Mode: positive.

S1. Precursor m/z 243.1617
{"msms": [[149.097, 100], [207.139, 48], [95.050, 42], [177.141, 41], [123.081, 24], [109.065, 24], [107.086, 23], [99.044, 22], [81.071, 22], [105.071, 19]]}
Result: Neutral losses: 2 H2O to 207.139. Fragments with one fitting formula: 107.086 C8H11+, 81.071 C6H9+. Observed at 2.8 min.

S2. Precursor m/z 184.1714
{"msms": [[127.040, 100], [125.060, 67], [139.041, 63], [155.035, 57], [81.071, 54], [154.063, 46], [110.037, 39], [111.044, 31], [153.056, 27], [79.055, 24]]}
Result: Fragments with one fitting formula: 81.071 C6H9+. Observed at 2.9 min.

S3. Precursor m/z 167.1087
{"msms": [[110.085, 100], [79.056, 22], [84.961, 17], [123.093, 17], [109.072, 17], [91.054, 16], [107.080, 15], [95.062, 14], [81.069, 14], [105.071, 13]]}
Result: Tentative composition C10H15O2+. A better scan would help confirm this. Much of the strong signal is not assigned to this ion. Observed at 3.0 min.

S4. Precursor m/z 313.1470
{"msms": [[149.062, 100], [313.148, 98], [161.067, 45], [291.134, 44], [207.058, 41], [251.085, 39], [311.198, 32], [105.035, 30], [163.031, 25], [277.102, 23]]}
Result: Tentative composition C19H21O4+. A better scan would help confirm this. Much of the strong signal is not assigned to this ion. Observed at 3.3 min.

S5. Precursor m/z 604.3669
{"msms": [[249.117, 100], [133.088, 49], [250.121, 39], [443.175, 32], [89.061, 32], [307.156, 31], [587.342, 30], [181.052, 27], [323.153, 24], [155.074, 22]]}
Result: Tentative formulas, best first: C30H54NO11+, score 0.21. Neutral losses: NH3 to 587.342. Fragments with one fitting formula: 89.061 C4H9O2+. Often a marker: 89.061 (polyethylene glycol unit); isomers are possible. Observed at 3.3 min.

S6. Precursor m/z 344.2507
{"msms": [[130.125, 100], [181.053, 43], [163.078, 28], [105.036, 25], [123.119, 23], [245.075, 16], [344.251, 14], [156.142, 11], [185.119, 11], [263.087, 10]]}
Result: Fragments with one fitting formula: 123.119 C9H15+. Observed at 3.3 min.

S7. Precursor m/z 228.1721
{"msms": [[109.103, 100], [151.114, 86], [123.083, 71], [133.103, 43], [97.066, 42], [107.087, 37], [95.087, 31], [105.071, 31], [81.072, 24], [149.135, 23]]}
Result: Fragments with one fitting formula: 107.087 C8H11+, 95.087 C7H11+, 81.072 C6H9+. Observed at 3.3 min.

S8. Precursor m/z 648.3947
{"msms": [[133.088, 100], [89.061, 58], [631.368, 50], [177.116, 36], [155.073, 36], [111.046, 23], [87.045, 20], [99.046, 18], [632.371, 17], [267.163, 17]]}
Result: Neutral losses: NH3 to 631.368. Fragments with one fitting formula: 111.046 C6H7O2+, 99.046 C5H7O2+, 89.061 C4H9O2+, 87.045 C4H7O2+. Often a marker: 89.061 (polyethylene glycol unit); isomers are possible. Observed at 3.4 min.

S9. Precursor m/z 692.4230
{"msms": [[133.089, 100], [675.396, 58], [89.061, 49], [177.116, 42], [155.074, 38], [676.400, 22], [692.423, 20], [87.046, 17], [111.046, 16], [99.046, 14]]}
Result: Neutral losses: NH3 to 675.396. Fragments with one fitting formula: 111.046 C6H7O2+, 99.046 C5H7O2+, 89.061 C4H9O2+, 87.046 C4H7O2+. Often a marker: 89.061 (polyethylene glycol unit); isomers are possible. Observed at 3.4 min.

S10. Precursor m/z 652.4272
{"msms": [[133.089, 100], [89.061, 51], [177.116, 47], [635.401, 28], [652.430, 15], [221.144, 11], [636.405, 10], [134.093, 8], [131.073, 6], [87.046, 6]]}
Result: Tentative formulas, best first: C32H62NO12+, score 0.33. Neutral losses: NH3 to 635.401. Fragments with one fitting formula: 89.061 C4H9O2+, 87.046 C4H7O2+. Often a marker: 89.061 (polyethylene glycol unit); isomers are possible. Observed at 3.4 min.

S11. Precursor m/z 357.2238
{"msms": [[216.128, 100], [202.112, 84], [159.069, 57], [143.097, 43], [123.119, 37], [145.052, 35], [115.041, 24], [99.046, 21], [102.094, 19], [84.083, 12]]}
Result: Fragments with one fitting formula: 84.083 C5H10N+. Observed at 3.5 min.

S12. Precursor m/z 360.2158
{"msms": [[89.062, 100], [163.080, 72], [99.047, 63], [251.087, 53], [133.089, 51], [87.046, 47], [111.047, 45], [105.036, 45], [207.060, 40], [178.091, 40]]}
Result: Fragments with one fitting formula: 89.062 C4H9O2+, 87.046 C4H7O2+. Often a marker: 89.062 (polyethylene glycol unit); isomers are possible. Observed at 3.5 min.

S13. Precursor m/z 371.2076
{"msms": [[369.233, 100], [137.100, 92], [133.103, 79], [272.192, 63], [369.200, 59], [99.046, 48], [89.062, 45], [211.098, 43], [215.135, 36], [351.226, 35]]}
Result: Fragments with one fitting formula: 99.046 C5H7O2+, 89.062 C4H9O2+. Often a marker: 89.062 (polyethylene glycol unit); isomers are possible. Observed at 3.5 min.

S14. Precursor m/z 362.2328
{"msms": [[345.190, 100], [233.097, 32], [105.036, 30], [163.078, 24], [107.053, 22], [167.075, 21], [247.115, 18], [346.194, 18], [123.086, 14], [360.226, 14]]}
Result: Tentative composition C21H32NO4+. This spectrum alone may not be enough to confirm it. Observed at 3.6 min.

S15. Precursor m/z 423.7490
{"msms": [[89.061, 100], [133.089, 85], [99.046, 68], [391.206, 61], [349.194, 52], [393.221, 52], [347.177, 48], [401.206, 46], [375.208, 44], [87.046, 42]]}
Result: Fragments with one fitting formula: 99.046 C5H7O2+, 89.061 C4H9O2+, 87.046 C4H7O2+. Often a marker: 89.061 (polyethylene glycol unit); isomers are possible. Observed at 3.6 min.

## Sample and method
Species: Homo sapiens
MS platform: impact
Sample metadata: extract: methanol-water (1:1); method: C18 reverse phase, positive ESI, Bruker Maxis Impact; clinical group: healthy; material: feces
Project: SEED Grants - - Fecal
